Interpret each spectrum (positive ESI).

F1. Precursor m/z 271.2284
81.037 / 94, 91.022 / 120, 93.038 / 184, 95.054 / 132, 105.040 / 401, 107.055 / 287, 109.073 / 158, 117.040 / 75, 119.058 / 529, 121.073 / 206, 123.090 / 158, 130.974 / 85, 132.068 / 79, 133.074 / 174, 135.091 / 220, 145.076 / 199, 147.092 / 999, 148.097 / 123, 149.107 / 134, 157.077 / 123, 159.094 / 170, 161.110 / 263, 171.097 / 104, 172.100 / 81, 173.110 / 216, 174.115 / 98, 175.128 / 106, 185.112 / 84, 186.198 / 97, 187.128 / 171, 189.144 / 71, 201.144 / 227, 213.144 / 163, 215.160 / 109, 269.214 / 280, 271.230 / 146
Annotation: Unknown. tR 426 s.

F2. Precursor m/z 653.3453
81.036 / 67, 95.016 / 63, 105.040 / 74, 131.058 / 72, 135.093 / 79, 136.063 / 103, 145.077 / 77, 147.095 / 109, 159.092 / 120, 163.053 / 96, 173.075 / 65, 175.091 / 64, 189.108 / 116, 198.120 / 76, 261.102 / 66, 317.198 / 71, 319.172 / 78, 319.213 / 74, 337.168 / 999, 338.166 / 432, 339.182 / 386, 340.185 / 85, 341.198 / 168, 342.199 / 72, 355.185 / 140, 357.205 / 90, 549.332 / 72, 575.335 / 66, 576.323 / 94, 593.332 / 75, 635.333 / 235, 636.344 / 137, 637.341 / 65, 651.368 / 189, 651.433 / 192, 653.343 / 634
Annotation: Best ion formula, uncertain: C37H45N6O5+. tR 436 s.
Peak assignments: 136.063: C5H6N5+ | 159.092: C10H11N2+ | 261.102: C17H13N2O+ | 317.198: C17H25N4O2+ | 319.172: C11H23N6O5+ | 319.213: C17H27N4O2+ | 337.168: C21H23NO3+• | 338.166: C23H20N3+ | 339.182: C19H23N4O2+ | 355.185: C15H25N5O5+• | 357.205: C22H29O4+ | 635.333: C37H43N6O4+ (loss of H2O) | 636.344: C37H44N6O4+• | 653.343: C37H45N6O5+ (precursor)

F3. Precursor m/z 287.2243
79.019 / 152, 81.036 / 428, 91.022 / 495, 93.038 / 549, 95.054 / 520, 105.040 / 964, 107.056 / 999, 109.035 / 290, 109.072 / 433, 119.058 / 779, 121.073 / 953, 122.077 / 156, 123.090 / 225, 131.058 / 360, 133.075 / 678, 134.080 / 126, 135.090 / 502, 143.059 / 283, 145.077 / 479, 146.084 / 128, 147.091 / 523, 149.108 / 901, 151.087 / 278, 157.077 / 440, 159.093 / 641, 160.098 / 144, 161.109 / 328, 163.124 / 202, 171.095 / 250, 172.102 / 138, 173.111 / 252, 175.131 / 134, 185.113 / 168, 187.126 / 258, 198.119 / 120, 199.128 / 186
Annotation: Small ions: 147.091 C9H11N2+. tR 439 s.

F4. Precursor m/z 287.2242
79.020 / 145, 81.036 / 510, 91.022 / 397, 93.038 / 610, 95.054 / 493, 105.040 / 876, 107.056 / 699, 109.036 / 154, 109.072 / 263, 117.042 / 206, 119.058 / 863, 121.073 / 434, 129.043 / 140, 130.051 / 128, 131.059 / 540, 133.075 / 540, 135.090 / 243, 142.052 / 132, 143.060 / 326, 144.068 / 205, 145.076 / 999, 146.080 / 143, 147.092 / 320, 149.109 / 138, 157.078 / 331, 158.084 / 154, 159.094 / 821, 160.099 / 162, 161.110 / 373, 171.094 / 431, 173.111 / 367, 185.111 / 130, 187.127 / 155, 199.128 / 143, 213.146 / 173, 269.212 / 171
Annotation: Small ions: 145.076 C9H9N2+, 143.060 C9H7N2+. tR 452 s.

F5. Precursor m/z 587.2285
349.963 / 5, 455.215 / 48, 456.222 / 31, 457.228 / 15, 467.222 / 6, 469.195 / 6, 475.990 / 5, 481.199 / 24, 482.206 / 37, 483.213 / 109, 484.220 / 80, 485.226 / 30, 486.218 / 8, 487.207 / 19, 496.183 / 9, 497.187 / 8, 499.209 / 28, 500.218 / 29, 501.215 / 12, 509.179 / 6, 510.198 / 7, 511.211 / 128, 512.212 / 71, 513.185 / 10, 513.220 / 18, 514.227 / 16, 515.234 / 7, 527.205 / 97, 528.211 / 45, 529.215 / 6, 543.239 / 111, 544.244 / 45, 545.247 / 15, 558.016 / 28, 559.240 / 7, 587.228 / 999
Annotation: Losses from the precursor: CO2 to 543.239. Tentative formulas, best first: C26H39N2O11S+ (83% of fragment height). tR 457 s.

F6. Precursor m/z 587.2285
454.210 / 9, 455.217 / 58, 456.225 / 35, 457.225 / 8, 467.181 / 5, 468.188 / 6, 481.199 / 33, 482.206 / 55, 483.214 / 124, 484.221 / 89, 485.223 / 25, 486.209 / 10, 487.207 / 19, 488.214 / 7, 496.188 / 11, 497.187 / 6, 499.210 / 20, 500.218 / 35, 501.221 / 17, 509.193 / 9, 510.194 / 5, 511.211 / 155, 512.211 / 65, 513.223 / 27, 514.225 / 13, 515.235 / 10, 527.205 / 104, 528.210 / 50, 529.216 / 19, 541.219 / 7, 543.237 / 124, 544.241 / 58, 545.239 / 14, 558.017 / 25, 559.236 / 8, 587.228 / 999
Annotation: Losses from the precursor: CO2 to 543.237, C2H4O2 to 527.205. tR 459 s.

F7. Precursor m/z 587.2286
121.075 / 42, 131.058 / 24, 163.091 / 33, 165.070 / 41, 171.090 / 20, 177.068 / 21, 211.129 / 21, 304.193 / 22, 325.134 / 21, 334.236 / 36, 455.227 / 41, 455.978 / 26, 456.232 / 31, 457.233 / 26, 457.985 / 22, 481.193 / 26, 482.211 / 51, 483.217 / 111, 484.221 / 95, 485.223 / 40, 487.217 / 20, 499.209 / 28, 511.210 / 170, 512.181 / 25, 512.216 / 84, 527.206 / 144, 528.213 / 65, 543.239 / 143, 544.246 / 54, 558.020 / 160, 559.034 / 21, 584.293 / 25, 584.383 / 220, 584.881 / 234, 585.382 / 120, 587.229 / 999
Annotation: Losses from the precursor: CO2 to 543.239, C2H4O2 to 527.206. tR 464 s.

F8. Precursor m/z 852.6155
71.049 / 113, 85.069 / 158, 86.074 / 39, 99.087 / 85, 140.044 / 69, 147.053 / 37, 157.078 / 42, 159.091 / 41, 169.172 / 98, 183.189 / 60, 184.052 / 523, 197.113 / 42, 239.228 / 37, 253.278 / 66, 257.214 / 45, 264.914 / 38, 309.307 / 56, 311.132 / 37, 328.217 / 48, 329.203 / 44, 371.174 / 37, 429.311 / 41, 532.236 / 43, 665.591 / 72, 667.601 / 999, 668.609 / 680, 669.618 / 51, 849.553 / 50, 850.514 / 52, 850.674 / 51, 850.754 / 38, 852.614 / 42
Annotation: Best ion formula, uncertain: C48H87NO9P+. tR 473 s.
Peak assignments: 71.049: C4H7O+ | 429.311: C24H46O4P+ | 667.601: C45H79O3+ | 668.609: C41H83NO3P+ | 669.618: C45H81O3+ | 852.614: C48H87NO9P+ (precursor)

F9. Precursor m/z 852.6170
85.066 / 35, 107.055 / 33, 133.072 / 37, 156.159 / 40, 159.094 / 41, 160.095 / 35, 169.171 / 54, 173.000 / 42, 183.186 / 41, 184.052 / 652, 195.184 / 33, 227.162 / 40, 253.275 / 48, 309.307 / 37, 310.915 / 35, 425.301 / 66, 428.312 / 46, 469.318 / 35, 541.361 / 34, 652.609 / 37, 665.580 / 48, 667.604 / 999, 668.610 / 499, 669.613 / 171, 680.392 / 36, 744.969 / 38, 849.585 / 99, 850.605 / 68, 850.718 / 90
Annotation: Best ion formula, uncertain: C48H87NO9P+. tR 476 s.
Peak assignments: 173.000: C6H6O4P+ | 428.312: C20H47NO6P+ | 667.604: C45H79O3+

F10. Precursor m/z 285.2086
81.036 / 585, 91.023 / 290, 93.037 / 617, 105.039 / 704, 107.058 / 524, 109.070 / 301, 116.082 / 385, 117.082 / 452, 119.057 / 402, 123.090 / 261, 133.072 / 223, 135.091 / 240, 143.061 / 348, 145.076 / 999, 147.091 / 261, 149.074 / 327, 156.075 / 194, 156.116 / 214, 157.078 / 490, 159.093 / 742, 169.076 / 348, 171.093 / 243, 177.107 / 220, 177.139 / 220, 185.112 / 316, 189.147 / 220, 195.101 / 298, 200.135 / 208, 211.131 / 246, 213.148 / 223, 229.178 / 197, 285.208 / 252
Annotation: Small ions: 145.076 C9H9N2+, 135.091 C8H11N2+. tR 477 s.

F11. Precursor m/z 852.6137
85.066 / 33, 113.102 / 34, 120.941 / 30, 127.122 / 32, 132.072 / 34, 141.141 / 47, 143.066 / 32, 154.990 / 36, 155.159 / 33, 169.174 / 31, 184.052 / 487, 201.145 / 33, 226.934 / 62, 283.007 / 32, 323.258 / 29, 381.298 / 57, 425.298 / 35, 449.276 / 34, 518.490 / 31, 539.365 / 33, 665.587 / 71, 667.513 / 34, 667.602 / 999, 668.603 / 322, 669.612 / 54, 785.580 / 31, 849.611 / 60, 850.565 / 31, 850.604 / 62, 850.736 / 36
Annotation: Best ion formula, uncertain: C48H87NO9P+. tR 478 s.
Peak assignments: 667.602: C45H79O3+

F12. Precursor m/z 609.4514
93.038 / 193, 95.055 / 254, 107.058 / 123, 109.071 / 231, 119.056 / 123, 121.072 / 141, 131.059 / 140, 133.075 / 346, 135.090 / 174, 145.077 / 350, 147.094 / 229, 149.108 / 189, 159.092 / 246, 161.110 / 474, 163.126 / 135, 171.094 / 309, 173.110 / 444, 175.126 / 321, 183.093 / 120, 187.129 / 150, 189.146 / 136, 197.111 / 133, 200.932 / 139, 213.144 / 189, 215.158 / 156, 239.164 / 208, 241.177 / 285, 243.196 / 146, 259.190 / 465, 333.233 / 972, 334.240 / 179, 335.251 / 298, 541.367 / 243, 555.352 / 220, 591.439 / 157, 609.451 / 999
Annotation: Losses from the precursor: H2O to 591.439. Small ions: 159.092 C10H11N2+, 145.077 C9H9N2+. tR 478 s.

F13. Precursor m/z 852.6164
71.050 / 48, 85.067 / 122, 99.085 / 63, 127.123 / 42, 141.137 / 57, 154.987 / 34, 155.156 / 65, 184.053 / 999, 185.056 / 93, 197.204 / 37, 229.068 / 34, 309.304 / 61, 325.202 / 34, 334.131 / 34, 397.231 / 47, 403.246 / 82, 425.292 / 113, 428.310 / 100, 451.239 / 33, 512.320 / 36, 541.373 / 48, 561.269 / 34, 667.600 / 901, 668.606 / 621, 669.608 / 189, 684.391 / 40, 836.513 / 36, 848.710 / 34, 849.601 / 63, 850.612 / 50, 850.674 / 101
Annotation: Best ion formula, uncertain: C48H87NO9P+. tR 486 s.
Peak assignments: 71.050: C4H7O+ | 403.246: C17H40O8P+ | 425.292: C27H39NO3+• | 667.600: C45H79O3+

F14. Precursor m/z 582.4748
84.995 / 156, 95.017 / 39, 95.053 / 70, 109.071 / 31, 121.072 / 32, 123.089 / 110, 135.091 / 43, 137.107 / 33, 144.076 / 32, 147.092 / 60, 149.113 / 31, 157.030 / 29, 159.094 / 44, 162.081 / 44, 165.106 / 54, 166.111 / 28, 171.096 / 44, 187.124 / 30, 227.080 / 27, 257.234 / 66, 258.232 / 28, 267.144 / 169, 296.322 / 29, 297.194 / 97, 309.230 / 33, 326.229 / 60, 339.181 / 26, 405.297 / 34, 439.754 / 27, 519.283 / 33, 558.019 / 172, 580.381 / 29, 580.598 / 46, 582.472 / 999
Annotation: Small ions: 147.092 C9H11N2+, 144.076 C5H10N3O2+. tR 487 s.

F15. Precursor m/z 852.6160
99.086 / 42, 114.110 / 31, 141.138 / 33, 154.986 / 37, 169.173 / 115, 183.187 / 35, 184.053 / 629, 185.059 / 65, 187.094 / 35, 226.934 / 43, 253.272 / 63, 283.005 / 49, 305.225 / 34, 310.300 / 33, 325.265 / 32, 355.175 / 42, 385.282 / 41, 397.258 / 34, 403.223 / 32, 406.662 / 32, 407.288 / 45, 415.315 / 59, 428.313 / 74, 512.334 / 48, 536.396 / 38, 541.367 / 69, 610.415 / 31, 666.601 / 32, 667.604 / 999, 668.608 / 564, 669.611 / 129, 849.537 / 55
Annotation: Best ion formula, uncertain: C48H87NO9P+. tR 487 s.
Peak assignments: 185.059: C12H9O2+ | 428.313: C20H47NO6P+ | 512.334: C24H51NO8P+ | 541.367: C30H54O6P+ | 667.604: C45H79O3+

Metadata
Sample origin: Sarcophyton trocheliophorum
Mass spectrometer: maXis
Study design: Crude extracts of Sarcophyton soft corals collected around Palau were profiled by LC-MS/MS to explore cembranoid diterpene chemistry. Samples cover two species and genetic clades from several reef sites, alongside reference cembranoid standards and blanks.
Method: C18 reverse phase, ESI positive, maXis
Material: soft coral crude extract
Extract: dichloromethane-methanol (1:1)
Latitude and longitude as deposited: 7.26 N, 134.52 E
Setting: Short Drop-Off, outer slope
Project: Sarcophyton coral samples from Palau
